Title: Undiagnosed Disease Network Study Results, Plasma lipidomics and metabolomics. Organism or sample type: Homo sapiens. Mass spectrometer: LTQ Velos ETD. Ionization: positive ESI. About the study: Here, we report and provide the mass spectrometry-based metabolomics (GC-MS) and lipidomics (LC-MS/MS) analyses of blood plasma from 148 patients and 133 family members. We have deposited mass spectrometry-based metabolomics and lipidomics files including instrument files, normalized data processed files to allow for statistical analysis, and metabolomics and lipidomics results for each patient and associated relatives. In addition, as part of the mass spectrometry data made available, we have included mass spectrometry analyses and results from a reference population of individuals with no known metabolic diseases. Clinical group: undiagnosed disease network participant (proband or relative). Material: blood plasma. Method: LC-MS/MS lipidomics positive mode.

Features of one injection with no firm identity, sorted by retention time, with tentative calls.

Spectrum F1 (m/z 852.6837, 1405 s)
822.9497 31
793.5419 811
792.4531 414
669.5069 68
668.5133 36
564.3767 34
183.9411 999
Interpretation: Best ion formula, uncertain: C50H95NO7P+. This scan alone may not settle the call. Some main peaks are unassigned, so the spectrum may be mixed.

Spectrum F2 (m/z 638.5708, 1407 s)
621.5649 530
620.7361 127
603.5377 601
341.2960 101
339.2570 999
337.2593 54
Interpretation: The ion is C39H76NO5+. This scan alone may not settle the call.

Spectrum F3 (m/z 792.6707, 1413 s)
614.6242 46 C42H80NO+
282.2795 113 C18H36NO+
264.2688 999 C18H34N+
252.2690 113 C17H34N+
Interpretation: Likely the lipid HexCer 42:2;O2 (C48H91NO8, [M+H-H2O]+).

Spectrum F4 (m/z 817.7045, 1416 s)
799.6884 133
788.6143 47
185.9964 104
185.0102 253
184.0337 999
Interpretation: Best ion formula, uncertain: C47H96N2O6P+. What was isolated is the M+2 isotope of that ion.

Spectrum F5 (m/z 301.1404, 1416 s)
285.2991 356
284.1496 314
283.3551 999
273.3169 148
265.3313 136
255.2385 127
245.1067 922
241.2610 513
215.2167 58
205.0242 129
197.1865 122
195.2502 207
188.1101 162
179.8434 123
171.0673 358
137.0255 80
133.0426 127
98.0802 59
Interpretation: The ion is C16H22NaO4+. Another ion of the same compound would help confirm this. Some main peaks are unassigned, so the spectrum may be mixed.

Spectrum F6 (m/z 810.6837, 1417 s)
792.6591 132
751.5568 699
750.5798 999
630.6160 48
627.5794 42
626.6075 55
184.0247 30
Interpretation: Best ion formula, uncertain: C48H92NO8+. This scan alone may not settle the call. Some main peaks are unassigned, so the spectrum may be mixed.

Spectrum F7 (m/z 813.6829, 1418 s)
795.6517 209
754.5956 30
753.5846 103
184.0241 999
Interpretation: Best ion formula, uncertain: C47H94N2O6P+. This scan alone may not settle the call.

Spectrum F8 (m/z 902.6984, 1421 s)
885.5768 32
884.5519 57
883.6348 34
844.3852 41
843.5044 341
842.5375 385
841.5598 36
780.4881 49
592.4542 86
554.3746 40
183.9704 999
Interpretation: Best ion formula, uncertain: C54H97NO7P+. This scan alone may not settle the call. Some main peaks are unassigned, so the spectrum may be mixed.

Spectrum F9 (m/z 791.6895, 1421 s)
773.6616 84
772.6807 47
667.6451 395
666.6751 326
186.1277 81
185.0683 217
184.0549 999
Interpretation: Best ion formula, uncertain: C45H94N2O6P+. What was isolated is the M+2 isotope of that ion.

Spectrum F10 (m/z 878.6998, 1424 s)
860.5966 56
848.3625 66
819.6266 73 C49H88O7P+ (C3H9N lost)
818.5245 35
695.5124 34
564.3703 31
527.2765 45
184.9979 80
183.9948 999
Interpretation: Ion C52H97NO7P+, likely [M+H]+ of C52H96NO7P; structure open. Class: Glycerophospholipids. This scan alone may not settle the call.

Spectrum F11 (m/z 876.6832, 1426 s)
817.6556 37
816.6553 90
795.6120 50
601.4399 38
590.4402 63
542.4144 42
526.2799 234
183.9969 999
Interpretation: Best ion formula, uncertain: C52H95NO7P+. This scan alone may not settle the call. Some main peaks are unassigned, so the spectrum may be mixed.

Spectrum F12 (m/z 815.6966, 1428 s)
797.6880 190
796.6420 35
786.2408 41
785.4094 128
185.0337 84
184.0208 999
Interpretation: Best ion formula, uncertain: C47H96N2O6P+. This scan alone may not settle the call. Some main peaks are unassigned, so the spectrum may be mixed.

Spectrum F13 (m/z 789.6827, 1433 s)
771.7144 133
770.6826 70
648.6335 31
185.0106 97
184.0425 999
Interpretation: Best ion formula, uncertain: C45H94N2O6P+. This scan alone may not settle the call.

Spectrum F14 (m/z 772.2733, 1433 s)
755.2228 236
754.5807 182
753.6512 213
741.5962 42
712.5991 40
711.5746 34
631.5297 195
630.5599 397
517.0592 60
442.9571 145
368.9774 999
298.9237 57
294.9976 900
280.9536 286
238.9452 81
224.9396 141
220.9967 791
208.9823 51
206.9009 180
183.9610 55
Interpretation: Reads as siloxane background ion. This scan alone may not settle the call.

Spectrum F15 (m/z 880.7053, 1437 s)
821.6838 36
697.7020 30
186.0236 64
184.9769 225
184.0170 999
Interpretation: Best ion formula, uncertain: C52H97NO7P+. What was isolated is the M+2 isotope of that ion.

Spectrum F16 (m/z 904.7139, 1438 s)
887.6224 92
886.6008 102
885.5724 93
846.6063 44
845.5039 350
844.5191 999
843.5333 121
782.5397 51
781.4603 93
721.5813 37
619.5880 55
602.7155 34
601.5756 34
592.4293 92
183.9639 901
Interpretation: Best ion formula, uncertain: C54H99NO7P+. This scan alone may not settle the call.

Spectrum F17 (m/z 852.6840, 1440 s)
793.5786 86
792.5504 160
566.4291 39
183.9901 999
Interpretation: Best ion formula, uncertain: C50H95NO7P+. This scan alone may not settle the call. Some main peaks are unassigned, so the spectrum may be mixed.

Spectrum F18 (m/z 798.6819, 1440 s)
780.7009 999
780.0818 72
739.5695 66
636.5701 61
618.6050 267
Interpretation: The ion is C47H92NO8+. This scan alone may not settle the call. Some main peaks are unassigned, so the spectrum may be mixed.

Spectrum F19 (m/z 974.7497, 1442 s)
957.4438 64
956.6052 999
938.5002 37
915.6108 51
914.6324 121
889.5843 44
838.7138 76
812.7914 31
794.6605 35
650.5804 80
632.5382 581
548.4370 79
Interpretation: Best ion formula, uncertain: C54H104NO13+. This scan alone may not settle the call. Some main peaks are unassigned, so the spectrum may be mixed.
